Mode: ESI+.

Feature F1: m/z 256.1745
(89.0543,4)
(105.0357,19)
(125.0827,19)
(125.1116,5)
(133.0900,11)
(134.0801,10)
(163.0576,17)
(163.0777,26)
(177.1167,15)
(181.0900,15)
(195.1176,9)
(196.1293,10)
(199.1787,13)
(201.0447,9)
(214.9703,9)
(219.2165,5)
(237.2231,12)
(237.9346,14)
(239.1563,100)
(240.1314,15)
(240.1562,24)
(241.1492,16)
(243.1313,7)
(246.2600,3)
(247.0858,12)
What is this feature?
Ion formula C10H26NO6+; adduct and structure open. A better scan would help confirm this. Some main peaks are unassigned, so the spectrum may be mixed. RT = 1.8 min

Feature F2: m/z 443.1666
(113.0660,4)
(130.1300,6)
(141.0945,6)
(149.0615,6) C9H9O2+
(163.0681,9)
(192.0862,5)
(199.0849,4)
(211.0821,3)
(233.0287,5)
(233.0802,100)
(234.0113,5)
(234.0901,16)
(241.0469,5) C12H10NaO4+
(254.0524,7)
(255.0811,14) C19H11O+
(259.0185,9)
(262.0741,9)
(270.1435,5)
(271.0828,5) C12H15O7+
(279.1080,7)
(281.0984,6) C12H18NaO6+
(285.0800,5)
(286.1072,4)
(309.0894,5)
(331.1603,3)
(423.0838,5)
(441.1106,5)
(443.1727,5) precursor
What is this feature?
Ion formula C22H28NaO8+; adduct and structure open. A better scan would help confirm this. Estimated probability 0.95. RT = 1.8 min

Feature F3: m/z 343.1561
(99.0919,4)
(105.0193,3)
(105.0355,17)
(106.0284,5)
(155.0740,4)
(156.0818,5)
(163.0470,16)
(163.0770,100) C10H11O2+
(164.0746,10)
(171.0956,4)
(181.0851,3)
(183.0871,4)
(213.0323,5)
(327.1458,4)
(328.0524,4)
(333.0864,5)
(341.0775,3)
Which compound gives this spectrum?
Tentatively Di(propylene glycol) dibenzoate, CC(COCC(C)OC(=O)c1ccccc1)OC(=O)c1ccccc1 (C20H22O5, [M+H]+). Class: Benzene and substituted derivatives. A better scan would help confirm this. Estimated probability 0.56. RT = 1.8 min.
Chance of each structure for C20H22O5 [M+H]+: Di(propylene glycol) dibenzoate, CC(COCC(C)OC(=O)c1ccccc1)OC(=O)c1ccccc1, p=56%; 2-(2-benzoyloxypropoxy)propyl benzoate, CC(COC(=O)c1ccccc1)OCC(C)OC(=O)c1ccccc1, p=10%; 3-(3-benzoyloxypropoxy)propyl benzoate, O=C(OCCCOCCCOC(=O)c1ccccc1)c1ccccc1, p=9%; 2-(1-benzoyloxypropan-2-yloxy)propyl benzoate, CC(COC(=O)c1ccccc1)OC(C)COC(=O)c1ccccc1, p=8%; not listed, p=17%

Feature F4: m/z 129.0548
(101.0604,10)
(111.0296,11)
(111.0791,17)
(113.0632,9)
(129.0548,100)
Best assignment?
Ion formula C6H9O3+; adduct and structure open. A better scan would help confirm this. RT = 1.7 min

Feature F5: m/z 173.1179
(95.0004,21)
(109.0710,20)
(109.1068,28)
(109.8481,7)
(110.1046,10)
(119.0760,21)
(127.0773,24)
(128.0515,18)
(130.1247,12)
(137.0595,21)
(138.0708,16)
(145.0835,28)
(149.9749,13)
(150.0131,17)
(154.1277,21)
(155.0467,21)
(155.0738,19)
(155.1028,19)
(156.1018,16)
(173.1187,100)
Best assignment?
Tentative composition C9H17O3+. Another ion of the same compound would help confirm this. Some main peaks are unassigned, so the spectrum may be mixed. RT = 1.7 min

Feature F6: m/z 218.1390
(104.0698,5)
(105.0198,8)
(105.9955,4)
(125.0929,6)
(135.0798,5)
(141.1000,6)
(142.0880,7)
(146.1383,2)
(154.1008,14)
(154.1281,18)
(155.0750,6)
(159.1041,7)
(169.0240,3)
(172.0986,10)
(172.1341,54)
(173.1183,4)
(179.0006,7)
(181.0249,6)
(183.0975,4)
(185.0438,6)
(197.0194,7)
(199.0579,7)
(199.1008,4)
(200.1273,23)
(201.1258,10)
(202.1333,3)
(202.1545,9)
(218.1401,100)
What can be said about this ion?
Ion formula C10H20NO4+; adduct and structure open. RT = 1.7 min

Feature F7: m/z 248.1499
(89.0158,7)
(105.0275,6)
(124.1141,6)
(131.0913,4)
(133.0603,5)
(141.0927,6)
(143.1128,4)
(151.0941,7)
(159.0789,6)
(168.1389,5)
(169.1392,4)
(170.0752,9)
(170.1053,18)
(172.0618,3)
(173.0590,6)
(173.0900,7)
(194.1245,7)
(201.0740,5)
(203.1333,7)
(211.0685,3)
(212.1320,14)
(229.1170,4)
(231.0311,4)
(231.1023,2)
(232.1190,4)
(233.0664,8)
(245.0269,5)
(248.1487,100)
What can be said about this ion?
Tentative composition C11H22NO5+. A better scan would help confirm this. RT = 1.7 min

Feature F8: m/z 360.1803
(105.0289,7)
(106.0445,5)
(149.0603,4)
(163.0186,5)
(163.0387,13) C9H7O3+
(163.0752,100) C10H11O2+
(163.1388,4)
(163.1642,5)
(164.0515,6)
(164.0796,22)
(169.0464,6)
(180.0453,8)
(184.1101,7)
(185.0906,5)
(187.1024,8)
(194.0889,6)
(199.0940,6)
(211.0746,9) C14H11O2+
(221.0385,6)
(230.0535,8)
(233.0544,9)
(257.0798,4) C15H13O4+
(272.2308,3)
(343.1496,10)
(344.1574,7)
(358.2390,6)
Which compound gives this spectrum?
Tentative composition C20H26NO5+. Estimated probability 0.53. RT = 1.7 min

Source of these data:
Sample origin: Homo sapiens
MS platform: maXis
Treatment: decomposition of donor body outdoors
Clinical group: deceased
Extract: 80% methanol
Material: skin swab
Method: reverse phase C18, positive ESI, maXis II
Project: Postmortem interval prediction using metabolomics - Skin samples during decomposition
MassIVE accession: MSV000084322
